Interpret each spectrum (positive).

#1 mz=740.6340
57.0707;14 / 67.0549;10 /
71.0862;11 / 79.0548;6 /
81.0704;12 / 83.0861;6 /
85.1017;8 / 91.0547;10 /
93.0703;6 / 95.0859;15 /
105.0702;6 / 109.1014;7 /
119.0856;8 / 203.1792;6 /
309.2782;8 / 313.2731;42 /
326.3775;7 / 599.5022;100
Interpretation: Low-mass fragments fit 105.0702 C8H9+, 95.0859 C7H11+, 93.0703 C7H9+, 91.0547 C7H7+, 85.1017 C6H13+, 83.0861 C6H11+, 81.0704 C6H9+, 79.0548 C6H7+, 71.0862 C5H11+, 67.0549 C5H7+, 57.0707 C4H9+. Energy setting: 25.

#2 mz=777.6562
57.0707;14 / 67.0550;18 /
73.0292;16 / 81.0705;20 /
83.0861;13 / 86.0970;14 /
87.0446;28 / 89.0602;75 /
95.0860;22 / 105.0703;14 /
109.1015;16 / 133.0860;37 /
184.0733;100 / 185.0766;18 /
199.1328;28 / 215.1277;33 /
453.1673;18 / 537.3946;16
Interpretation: Low-mass fragments fit 109.1015 C8H13+, 105.0703 C8H9+, 95.0860 C7H11+, 89.0602 C4H9O2+, 87.0446 C4H7O2+, 86.0970 C5H12N+, 83.0861 C6H11+, 81.0705 C6H9+, 73.0292 C3H5O2+, 67.0550 C5H7+, 57.0707 C4H9+. Energy setting: 25.

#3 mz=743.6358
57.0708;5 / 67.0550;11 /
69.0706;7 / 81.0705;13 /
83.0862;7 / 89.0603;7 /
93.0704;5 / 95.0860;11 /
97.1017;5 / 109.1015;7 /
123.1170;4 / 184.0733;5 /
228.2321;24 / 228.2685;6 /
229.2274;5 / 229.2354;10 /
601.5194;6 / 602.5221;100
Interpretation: Low-mass fragments fit 109.1015 C8H13+, 95.0860 C7H11+, 89.0603 C4H9O2+, 83.0862 C6H11+, 81.0705 C6H9+, 69.0706 C5H9+, 67.0550 C5H7+. Energy setting: 25.

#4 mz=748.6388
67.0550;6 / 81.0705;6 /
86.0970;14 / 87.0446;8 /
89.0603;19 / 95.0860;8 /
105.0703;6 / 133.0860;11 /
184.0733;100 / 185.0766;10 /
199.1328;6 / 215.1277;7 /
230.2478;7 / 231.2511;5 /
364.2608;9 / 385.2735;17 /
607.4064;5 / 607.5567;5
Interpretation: Low-mass fragments fit 105.0703 C8H9+, 95.0860 C7H11+, 89.0603 C4H9O2+, 87.0446 C4H7O2+, 86.0970 C5H12N+, 81.0705 C6H9+, 67.0550 C5H7+. Energy setting: 25.

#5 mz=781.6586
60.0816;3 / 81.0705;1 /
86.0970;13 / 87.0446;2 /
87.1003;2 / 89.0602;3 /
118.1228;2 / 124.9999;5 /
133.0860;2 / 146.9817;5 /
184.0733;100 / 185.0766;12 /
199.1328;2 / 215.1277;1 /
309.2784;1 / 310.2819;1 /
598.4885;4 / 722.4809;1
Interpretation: Best ion formula, uncertain: C46H90N2O5P+. Another ion of the same compound would help confirm this. Energy setting: 25.

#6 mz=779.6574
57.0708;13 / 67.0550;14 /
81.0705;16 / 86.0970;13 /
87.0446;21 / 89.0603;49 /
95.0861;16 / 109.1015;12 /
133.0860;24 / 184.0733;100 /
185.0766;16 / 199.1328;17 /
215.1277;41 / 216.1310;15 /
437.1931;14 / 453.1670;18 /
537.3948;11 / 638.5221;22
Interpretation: Low-mass fragments fit 109.1015 C8H13+, 95.0861 C7H11+, 89.0603 C4H9O2+, 87.0446 C4H7O2+, 86.0970 C5H12N+, 81.0705 C6H9+, 67.0550 C5H7+. Energy setting: 25.

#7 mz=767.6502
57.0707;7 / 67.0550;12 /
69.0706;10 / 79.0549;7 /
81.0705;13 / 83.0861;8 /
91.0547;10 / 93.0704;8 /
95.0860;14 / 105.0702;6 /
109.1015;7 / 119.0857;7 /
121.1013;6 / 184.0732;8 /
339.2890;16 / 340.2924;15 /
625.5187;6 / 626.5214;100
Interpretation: Low-mass fragments fit 109.1015 C8H13+, 105.0702 C8H9+, 95.0860 C7H11+, 93.0704 C7H9+, 91.0547 C7H7+, 83.0861 C6H11+, 81.0705 C6H9+, 79.0549 C6H7+, 69.0706 C5H9+, 67.0550 C5H7+, 57.0707 C4H9+. Energy setting: 25.

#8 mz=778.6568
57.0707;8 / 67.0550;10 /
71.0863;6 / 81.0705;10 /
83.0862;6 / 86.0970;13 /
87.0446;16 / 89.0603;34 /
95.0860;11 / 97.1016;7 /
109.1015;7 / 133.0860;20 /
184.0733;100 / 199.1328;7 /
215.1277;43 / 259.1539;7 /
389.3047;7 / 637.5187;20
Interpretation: Low-mass fragments fit 109.1015 C8H13+, 97.1016 C7H13+, 95.0860 C7H11+, 89.0603 C4H9O2+, 87.0446 C4H7O2+, 86.0970 C5H12N+, 83.0862 C6H11+, 81.0705 C6H9+, 71.0863 C5H11+, 67.0550 C5H7+, 57.0707 C4H9+. Energy setting: 25.

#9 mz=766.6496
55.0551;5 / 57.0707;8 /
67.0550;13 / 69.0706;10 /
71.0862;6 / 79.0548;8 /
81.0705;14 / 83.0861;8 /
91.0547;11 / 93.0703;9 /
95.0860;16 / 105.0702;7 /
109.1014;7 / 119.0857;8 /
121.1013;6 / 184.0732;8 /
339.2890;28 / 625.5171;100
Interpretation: Low-mass fragments fit 105.0702 C8H9+, 95.0860 C7H11+, 93.0703 C7H9+, 91.0547 C7H7+, 83.0861 C6H11+, 81.0705 C6H9+, 79.0548 C6H7+, 71.0862 C5H11+, 69.0706 C5H9+, 67.0550 C5H7+, 57.0707 C4H9+, 55.0551 C4H7+. Energy setting: 25.

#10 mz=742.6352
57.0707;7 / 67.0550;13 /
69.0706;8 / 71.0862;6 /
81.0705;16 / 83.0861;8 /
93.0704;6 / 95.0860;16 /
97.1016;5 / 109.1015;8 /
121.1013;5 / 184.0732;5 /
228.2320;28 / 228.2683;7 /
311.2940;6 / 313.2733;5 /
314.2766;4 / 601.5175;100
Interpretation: Low-mass fragments fit 109.1015 C8H13+, 97.1016 C7H13+, 95.0860 C7H11+, 93.0704 C7H9+, 83.0861 C6H11+, 81.0705 C6H9+, 71.0862 C5H11+, 69.0706 C5H9+, 67.0550 C5H7+, 57.0707 C4H9+. Energy setting: 25.

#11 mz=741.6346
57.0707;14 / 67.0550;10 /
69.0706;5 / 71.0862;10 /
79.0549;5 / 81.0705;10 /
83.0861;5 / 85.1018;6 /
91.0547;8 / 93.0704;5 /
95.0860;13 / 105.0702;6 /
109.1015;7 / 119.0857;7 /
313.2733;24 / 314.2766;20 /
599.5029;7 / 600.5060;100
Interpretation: Low-mass fragments fit 109.1015 C8H13+, 105.0702 C8H9+, 95.0860 C7H11+, 93.0704 C7H9+, 91.0547 C7H7+, 85.1018 C6H13+, 83.0861 C6H11+, 81.0705 C6H9+, 71.0862 C5H11+, 69.0706 C5H9+, 67.0550 C5H7+, 57.0707 C4H9+. Energy setting: 25.

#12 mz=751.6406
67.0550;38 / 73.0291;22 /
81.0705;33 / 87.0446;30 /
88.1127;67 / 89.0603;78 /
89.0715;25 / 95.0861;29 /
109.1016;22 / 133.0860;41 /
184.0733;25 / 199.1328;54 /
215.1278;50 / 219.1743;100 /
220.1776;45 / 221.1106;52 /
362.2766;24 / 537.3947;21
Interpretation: Low-mass fragments fit 109.1016 C8H13+, 95.0861 C7H11+, 89.0715 C3H9N2O+, 89.0603 C4H9O2+, 88.1127 C5H14N+, 87.0446 C4H7O2+, 81.0705 C6H9+, 73.0291 C3H5O2+, 67.0550 C5H7+. Energy setting: 25.

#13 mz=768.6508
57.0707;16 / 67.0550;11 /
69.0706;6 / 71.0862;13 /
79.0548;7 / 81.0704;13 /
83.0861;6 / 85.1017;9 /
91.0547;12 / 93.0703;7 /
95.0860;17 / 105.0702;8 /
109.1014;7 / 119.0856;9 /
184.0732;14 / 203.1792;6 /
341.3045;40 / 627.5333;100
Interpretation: Low-mass fragments fit 105.0702 C8H9+, 95.0860 C7H11+, 93.0703 C7H9+, 91.0547 C7H7+, 85.1017 C6H13+, 83.0861 C6H11+, 81.0704 C6H9+, 79.0548 C6H7+, 71.0862 C5H11+, 69.0706 C5H9+, 67.0550 C5H7+, 57.0707 C4H9+. Energy setting: 25.

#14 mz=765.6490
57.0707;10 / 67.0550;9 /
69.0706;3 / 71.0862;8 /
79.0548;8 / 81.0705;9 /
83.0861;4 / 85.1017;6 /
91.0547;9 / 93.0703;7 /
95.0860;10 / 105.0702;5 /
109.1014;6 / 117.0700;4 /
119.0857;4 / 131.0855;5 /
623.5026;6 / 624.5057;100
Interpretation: Low-mass fragments fit 95.0860 C7H11+, 93.0703 C7H9+, 91.0547 C7H7+, 85.1017 C6H13+, 81.0705 C6H9+, 79.0548 C6H7+, 71.0862 C5H11+, 67.0550 C5H7+, 57.0707 C4H9+. Energy setting: 25.

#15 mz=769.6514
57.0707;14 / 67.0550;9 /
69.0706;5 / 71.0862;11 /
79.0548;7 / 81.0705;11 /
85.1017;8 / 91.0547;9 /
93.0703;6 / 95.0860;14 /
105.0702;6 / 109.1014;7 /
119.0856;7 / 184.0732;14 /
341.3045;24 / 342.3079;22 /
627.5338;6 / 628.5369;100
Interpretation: Low-mass fragments fit 105.0702 C8H9+, 95.0860 C7H11+, 93.0703 C7H9+, 91.0547 C7H7+, 85.1017 C6H13+, 81.0705 C6H9+, 79.0548 C6H7+, 71.0862 C5H11+, 69.0706 C5H9+, 67.0550 C5H7+, 57.0707 C4H9+. Energy setting: 25.

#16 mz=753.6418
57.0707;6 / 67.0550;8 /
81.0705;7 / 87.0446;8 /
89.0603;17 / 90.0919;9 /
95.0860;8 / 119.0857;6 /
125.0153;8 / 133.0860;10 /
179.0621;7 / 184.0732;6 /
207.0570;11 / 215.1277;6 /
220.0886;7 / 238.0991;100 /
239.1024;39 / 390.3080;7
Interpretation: Low-mass fragments fit 95.0860 C7H11+, 90.0919 C4H12NO+, 89.0603 C4H9O2+, 87.0446 C4H7O2+, 81.0705 C6H9+, 67.0550 C5H7+, 57.0707 C4H9+. Energy setting: 25.

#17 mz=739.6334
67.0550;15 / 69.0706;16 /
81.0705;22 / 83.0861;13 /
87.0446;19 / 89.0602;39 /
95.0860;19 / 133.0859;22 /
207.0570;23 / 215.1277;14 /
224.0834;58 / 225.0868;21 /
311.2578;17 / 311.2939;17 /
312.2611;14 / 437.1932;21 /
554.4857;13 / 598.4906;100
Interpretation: Low-mass fragments fit 95.0860 C7H11+, 89.0602 C4H9O2+, 87.0446 C4H7O2+, 83.0861 C6H11+, 81.0705 C6H9+, 69.0706 C5H9+, 67.0550 C5H7+. Energy setting: 25.

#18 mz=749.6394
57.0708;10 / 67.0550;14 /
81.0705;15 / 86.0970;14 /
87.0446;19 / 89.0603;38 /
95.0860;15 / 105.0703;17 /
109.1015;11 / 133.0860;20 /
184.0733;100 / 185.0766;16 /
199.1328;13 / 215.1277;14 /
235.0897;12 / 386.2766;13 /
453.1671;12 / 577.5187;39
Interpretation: Low-mass fragments fit 109.1015 C8H13+, 105.0703 C8H9+, 95.0860 C7H11+, 89.0603 C4H9O2+, 87.0446 C4H7O2+, 86.0970 C5H12N+, 81.0705 C6H9+, 67.0550 C5H7+, 57.0708 C4H9+. Energy setting: 25.

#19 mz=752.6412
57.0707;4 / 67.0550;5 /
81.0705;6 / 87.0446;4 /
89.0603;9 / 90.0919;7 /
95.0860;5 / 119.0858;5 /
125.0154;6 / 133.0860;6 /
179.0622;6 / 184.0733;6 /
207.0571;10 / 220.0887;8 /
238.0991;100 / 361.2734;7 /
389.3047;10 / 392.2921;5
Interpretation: Best ion formula, uncertain: C45H86NO7+. Energy setting: 25.

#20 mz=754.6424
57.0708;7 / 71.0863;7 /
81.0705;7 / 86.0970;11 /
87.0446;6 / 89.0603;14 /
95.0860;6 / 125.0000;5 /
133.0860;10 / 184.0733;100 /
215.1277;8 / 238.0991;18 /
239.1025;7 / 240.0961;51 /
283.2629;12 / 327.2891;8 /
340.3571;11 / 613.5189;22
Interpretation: Low-mass fragments fit 95.0860 C7H11+, 89.0603 C4H9O2+, 87.0446 C4H7O2+, 86.0970 C5H12N+, 81.0705 C6H9+, 71.0863 C5H11+, 57.0708 C4H9+. Energy setting: 25.

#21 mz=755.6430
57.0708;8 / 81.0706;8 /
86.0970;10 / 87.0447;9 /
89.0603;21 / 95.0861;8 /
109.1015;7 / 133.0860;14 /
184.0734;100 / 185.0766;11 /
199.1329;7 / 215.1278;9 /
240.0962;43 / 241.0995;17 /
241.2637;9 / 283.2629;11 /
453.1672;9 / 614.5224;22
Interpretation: Low-mass fragments fit 109.1015 C8H13+, 95.0861 C7H11+, 89.0603 C4H9O2+, 87.0447 C4H7O2+, 86.0970 C5H12N+, 81.0706 C6H9+. Energy setting: 25.

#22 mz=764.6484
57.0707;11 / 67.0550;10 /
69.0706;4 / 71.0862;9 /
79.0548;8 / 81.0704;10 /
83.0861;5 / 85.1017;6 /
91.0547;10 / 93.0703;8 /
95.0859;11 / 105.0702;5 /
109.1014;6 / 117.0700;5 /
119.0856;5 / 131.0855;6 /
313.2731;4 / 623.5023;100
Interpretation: Low-mass fragments fit 105.0702 C8H9+, 95.0859 C7H11+, 93.0703 C7H9+, 91.0547 C7H7+, 85.1017 C6H13+, 81.0704 C6H9+, 79.0548 C6H7+, 71.0862 C5H11+, 67.0550 C5H7+, 57.0707 C4H9+. Energy setting: 25.

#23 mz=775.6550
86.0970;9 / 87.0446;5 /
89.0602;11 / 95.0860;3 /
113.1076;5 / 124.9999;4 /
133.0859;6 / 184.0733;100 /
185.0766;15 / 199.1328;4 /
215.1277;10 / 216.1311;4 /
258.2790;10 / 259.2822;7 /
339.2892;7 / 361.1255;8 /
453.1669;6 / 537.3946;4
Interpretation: Low-mass fragments fit 89.0602 C4H9O2+, 87.0446 C4H7O2+, 86.0970 C5H12N+. Energy setting: 25.

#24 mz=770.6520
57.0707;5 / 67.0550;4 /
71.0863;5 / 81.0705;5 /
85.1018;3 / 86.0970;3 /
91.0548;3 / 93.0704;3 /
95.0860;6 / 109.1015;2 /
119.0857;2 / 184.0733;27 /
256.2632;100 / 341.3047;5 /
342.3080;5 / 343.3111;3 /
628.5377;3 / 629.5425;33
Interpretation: Best ion formula, uncertain: C45H88NO8+. Energy setting: 25.

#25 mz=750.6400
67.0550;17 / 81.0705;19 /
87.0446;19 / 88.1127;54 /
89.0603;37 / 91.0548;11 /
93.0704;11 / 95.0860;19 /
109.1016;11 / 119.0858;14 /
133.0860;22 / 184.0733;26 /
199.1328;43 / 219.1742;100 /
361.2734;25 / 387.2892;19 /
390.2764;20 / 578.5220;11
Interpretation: Low-mass fragments fit 109.1016 C8H13+, 95.0860 C7H11+, 93.0704 C7H9+, 91.0548 C7H7+, 89.0603 C4H9O2+, 88.1127 C5H14N+, 87.0446 C4H7O2+, 81.0705 C6H9+, 67.0550 C5H7+. Energy setting: 25.

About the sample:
Sample origin: Mus musculus
Acquired on: Thermo Q Exactive Plus Orbitrap
This injection: treatment: vehicle (PBS); time: 12 weeks; material: liver; chromatography: None (Direct infusion); condition: PBS; sample source: Liver
Title: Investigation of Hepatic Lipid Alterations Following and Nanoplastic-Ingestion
